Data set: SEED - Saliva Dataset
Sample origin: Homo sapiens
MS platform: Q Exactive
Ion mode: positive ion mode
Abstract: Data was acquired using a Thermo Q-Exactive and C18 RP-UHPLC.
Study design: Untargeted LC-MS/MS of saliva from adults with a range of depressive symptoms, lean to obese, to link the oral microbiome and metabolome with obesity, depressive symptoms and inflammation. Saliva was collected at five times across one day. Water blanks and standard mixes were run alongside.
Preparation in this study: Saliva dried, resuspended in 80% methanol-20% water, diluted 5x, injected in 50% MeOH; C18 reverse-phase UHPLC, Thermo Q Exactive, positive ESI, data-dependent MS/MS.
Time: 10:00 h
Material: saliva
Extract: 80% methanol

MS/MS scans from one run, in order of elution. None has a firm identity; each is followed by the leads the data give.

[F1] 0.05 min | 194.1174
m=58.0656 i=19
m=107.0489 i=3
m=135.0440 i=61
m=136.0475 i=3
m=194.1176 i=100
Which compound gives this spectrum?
[M]+ of C11H16NO2; best candidate, uncertain: (4-carboxyphenyl)methyl-trimethylazanium, C[N+](C)(C)Cc1ccc(C(=O)O)cc1.
Ranked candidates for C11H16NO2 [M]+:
  (4-carboxyphenyl)methyl-trimethylazanium, C[N+](C)(C)Cc1ccc(C(=O)O)cc1, p=0.58
  (3-carboxyphenyl)methyl-trimethylazanium, C[N+](C)(C)Cc1cccc(C(=O)O)c1, p=0.06
  not listed, p=0.36
Peak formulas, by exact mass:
  m/z 58.0656 C3H8N+ (C8H8O2 lost)
  m/z 107.0489 C7H7O+ (C4H9NO lost)
  m/z 135.0440 C8H7O2+ (C3H9N lost)
  m/z 194.1176 C11H16NO2+ (precursor)

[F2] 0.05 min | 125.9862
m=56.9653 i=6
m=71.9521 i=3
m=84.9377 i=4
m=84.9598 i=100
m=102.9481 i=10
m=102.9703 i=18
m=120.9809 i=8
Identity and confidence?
Reads as inorganic or metal-containing ion.

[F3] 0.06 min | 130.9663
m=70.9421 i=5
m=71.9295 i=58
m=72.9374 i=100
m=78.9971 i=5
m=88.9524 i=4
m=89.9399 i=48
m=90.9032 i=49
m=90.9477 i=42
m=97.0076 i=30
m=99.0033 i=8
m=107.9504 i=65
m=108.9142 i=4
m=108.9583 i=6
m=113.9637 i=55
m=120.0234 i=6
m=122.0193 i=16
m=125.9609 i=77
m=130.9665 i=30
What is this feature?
Likely iron adduct ion: FeC2H5NO2+.

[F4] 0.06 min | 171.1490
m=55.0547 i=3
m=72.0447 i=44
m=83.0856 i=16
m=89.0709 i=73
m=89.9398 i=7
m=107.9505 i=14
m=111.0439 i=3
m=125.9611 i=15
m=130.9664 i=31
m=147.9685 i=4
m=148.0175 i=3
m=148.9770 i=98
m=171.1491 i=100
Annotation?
Best ion formula, uncertain: C9H19N2O+.

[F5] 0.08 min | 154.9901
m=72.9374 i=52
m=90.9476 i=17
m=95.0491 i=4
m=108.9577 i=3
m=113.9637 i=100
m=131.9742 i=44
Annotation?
Reads as inorganic or metal-containing ion.

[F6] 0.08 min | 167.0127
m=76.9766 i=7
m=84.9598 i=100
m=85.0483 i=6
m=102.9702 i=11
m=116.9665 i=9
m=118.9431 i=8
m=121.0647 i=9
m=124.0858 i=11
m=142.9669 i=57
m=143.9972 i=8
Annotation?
Reads as inorganic or metal-containing ion.

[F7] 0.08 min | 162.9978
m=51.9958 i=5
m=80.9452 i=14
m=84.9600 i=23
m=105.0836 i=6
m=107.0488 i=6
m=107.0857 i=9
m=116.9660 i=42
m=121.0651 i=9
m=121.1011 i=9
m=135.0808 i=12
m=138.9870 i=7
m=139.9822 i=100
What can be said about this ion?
Reads as inorganic or metal-containing ion.

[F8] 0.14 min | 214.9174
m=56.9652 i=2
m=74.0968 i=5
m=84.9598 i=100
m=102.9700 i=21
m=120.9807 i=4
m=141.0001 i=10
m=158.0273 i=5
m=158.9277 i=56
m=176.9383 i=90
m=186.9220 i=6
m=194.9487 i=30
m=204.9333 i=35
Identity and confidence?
Reads as inorganic or metal-containing ion.

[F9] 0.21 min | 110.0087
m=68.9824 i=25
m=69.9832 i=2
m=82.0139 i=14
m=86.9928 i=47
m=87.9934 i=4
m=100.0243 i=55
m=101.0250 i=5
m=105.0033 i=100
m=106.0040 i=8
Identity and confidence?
Likely magnesium adduct ion: MgC3H4NO2+.

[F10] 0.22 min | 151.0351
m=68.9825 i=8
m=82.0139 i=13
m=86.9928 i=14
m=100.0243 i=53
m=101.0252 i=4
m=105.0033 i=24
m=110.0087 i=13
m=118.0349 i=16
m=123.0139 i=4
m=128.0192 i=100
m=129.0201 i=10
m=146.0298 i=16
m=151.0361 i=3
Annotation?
Likely magnesium adduct ion: MgC5H7N2O2+.

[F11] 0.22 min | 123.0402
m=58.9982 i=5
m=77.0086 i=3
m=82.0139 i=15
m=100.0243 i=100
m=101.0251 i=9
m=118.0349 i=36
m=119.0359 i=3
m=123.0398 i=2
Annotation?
Likely magnesium adduct ion: MgC4H7N2O+.

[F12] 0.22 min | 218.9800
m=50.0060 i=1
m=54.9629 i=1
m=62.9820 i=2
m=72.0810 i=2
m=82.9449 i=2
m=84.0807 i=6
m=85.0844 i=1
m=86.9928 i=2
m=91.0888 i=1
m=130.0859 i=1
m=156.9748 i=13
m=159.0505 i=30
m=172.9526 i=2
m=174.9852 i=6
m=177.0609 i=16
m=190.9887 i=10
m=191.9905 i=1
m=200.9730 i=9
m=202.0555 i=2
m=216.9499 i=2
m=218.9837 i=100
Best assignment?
Unknown.

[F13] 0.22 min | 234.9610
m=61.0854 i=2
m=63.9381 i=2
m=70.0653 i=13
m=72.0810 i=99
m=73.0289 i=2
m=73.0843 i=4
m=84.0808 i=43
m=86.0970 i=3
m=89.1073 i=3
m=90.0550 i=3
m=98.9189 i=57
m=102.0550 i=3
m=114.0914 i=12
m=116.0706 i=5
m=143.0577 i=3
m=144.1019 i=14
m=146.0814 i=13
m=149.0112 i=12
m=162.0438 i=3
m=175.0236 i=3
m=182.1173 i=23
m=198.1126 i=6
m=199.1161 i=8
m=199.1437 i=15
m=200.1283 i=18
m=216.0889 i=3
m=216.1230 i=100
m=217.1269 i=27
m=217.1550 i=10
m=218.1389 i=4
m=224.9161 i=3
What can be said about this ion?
Reads as inorganic or metal-containing ion. This scan alone may not settle the call.

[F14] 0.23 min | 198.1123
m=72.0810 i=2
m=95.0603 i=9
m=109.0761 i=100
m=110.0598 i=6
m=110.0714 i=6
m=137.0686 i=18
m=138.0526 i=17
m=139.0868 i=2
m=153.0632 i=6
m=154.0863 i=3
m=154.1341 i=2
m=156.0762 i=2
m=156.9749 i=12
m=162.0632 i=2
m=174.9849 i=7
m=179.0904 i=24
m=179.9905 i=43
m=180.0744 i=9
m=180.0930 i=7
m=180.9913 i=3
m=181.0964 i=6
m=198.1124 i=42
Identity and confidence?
Best ion formula, uncertain: C10H16NO3+. This scan alone may not settle the call. Some main peaks are unassigned, so the spectrum may be mixed.

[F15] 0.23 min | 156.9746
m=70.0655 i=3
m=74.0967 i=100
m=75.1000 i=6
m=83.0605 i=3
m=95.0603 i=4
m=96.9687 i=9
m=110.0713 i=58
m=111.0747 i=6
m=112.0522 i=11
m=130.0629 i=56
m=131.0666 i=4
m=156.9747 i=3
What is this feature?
Unknown.

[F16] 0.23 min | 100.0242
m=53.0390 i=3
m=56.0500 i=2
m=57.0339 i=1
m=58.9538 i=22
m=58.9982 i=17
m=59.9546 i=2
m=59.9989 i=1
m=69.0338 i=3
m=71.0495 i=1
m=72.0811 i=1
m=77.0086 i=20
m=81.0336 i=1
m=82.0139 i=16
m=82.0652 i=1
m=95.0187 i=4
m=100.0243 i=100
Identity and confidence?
Likely magnesium adduct ion: MgC2H6NO2+.
